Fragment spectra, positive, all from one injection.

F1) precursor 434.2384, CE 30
{[74.0964,92](C4H12N+) [88.1122,100](C5H14N+) [99.0441,69](C5H7O2+) [115.0936,46] [123.0802,59](C8H11O+) [130.1040,41]}
Interpretation: Best ion formula, uncertain: C20H36NO9+. This scan alone may not settle the call. Confidence 0.77. The spectrum may be mixed. tR 1765 s.

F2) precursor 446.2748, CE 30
{[88.1120,100](C5H14N+) [97.0648,44](C6H9O+) [102.1277,48](C6H16N+) [128.0663,29] [143.0145,28] [193.8638,27] [214.8400,31]}
Interpretation: Best ion formula, uncertain: C22H40NO8+. This scan alone may not settle the call. Confidence 0.83. The spectrum may be mixed. tR 1765 s.

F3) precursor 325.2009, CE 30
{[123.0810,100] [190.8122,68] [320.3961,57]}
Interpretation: Composition C18H29O5+; not identified further. This scan alone may not settle the call. The spectrum may be mixed. tR 1765 s.

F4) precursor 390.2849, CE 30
{[88.1122,100](C5H14N+) [97.0648,66](C6H9O+) [123.0799,63](C8H11O+) [149.0236,64](C8H5O3+) [270.0873,54] [301.9555,51]}
Interpretation: Best ion formula, uncertain: C20H40NO6+. Confidence 0.62. The spectrum may be mixed. tR 1764 s.

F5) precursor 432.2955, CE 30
{[74.0967,33](C4H12N+) [88.1122,100](C5H14N+) [99.0441,38](C5H7O2+) [115.9326,23] [125.0522,22] [385.0892,27]}
Interpretation: Best ion formula, uncertain: C22H42NO7+. Confidence 0.62. The spectrum may be mixed. tR 1766 s.

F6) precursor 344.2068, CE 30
{[65.0269,33] [74.0961,42](C4H12N+) [88.1121,100](C5H14N+) [169.0870,36]}
Interpretation: Best ion formula, uncertain: C17H30NO6+. This scan alone may not settle the call. Confidence 0.84. tR 1765 s.

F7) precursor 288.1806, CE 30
{[88.0757,30](C4H10NO+) [99.0439,24](C5H7O2+ (C9H19NO3 lost)) [106.0864,100](C4H12NO2+ (C10H14O3 lost)) [113.0599,20](C6H9O2+ (C8H17NO3 lost)) [191.8596,20]}
Interpretation: Best ion formula, uncertain: C14H26NO5+. Confidence 0.90. tR 1765 s.

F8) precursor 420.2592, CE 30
{[65.9106,65] [88.1119,100](C5H14N+) [97.0642,83](C6H9O+) [99.0444,67](C5H7O2+) [174.8247,62] [224.8864,64]}
Interpretation: Composition C20H38NO8+; not identified further. This scan alone may not settle the call. Confidence 0.93. tR 1765 s.

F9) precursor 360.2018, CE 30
{[88.1121,100](C5H14N+) [89.0800,43] [113.0593,42](C6H9O2+) [344.0168,45]}
Interpretation: Best ion formula, uncertain: C17H30NO7+. This scan alone may not settle the call. Confidence 0.83. The spectrum may be mixed. tR 1765 s.

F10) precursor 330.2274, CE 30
{[74.0965,100](C4H12N+) [88.1117,71](C5H14N+) [97.0639,83](C6H9O+) [106.0624,65] [145.9901,65] [259.0242,77]}
Interpretation: Best ion formula, uncertain: C17H32NO5+. Confidence 0.79. The spectrum may be mixed. tR 1766 s.

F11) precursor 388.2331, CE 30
{[59.0604,21] [88.1119,100](C5H14N+) [92.1172,15] [123.0800,32](C8H11O+)}
Interpretation: Best ion formula, uncertain: C19H34NO7+. This scan alone may not settle the call. Confidence 0.86. The spectrum may be mixed. tR 1765 s.

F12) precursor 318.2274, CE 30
{[54.9543,26] [81.9318,25] [95.0855,31](C7H11+) [97.0649,100](C6H9O+) [99.0440,99](C5H7O2+) [101.0597,63](C5H9O2+) [109.1010,33](C8H13+) [113.0600,39](C6H9O2+) [115.0753,46](C6H11O2+) [121.0723,25] [128.1726,30] [157.0856,52](C8H13O3+ (C8H19NO2 lost))}
Interpretation: Best ion formula, uncertain: C16H32NO5+. Confidence 0.83. The spectrum may be mixed. tR 1766 s.

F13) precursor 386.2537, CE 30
{[59.0604,24] [88.1118,100](C5H14N+) [193.1247,24] [266.9123,18]}
Interpretation: Best ion formula, uncertain: C20H36NO6+. This scan alone may not settle the call. Confidence 0.77. The spectrum may be mixed. tR 1766 s.

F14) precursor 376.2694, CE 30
{[59.0603,47] [88.1122,67](C5H14N+) [97.0650,58](C6H9O+) [99.0442,77](C5H7O2+) [105.0673,36] [111.0449,37](C6H7O2+) [113.0597,100](C6H9O2+) [115.0756,41](C6H11O2+) [123.0803,54](C8H11O+) [242.0110,37] [266.2182,39]}
Interpretation: Best ion formula, uncertain: C19H38NO6+. This scan alone may not settle the call. Confidence 0.70. The spectrum may be mixed. tR 1765 s.

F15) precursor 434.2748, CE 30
{[74.0967,100](C4H12N+) [88.1122,95](C5H14N+) [92.0323,36] [97.0647,52](C6H9O+) [99.0437,33](C5H7O2+) [235.9796,37]}
Interpretation: Best ion formula, uncertain: C21H40NO8+. This scan alone may not settle the call. Confidence 0.85. The spectrum may be mixed. tR 1766 s.

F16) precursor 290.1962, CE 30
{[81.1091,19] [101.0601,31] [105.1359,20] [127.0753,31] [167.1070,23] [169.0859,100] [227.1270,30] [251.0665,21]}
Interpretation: Ion C14H28NO5+, likely [M+NH4]+ of C14H24O5; structure open. Some main peaks are unassigned, so the spectrum may be mixed. The spectrum may be mixed. tR 1766 s.

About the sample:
Organism or sample type: Caenorhabditis elegans
MS platform: Thermo Orbitrap ID-X Tribrid
Run details: time: day 1 adult; genotype: osm-8(dr170) ptr-23(dr180) double mutant; method: positive mode lipidomics, C18; material: whole worms (day 1 adults); medium: NGM plates with OP50, 51 mM NaCl; chromatography: Reversed phase; Thermo Accucore Vanquish C18+ UHPLC (100 x 2.1mm, 1.5um)
Project: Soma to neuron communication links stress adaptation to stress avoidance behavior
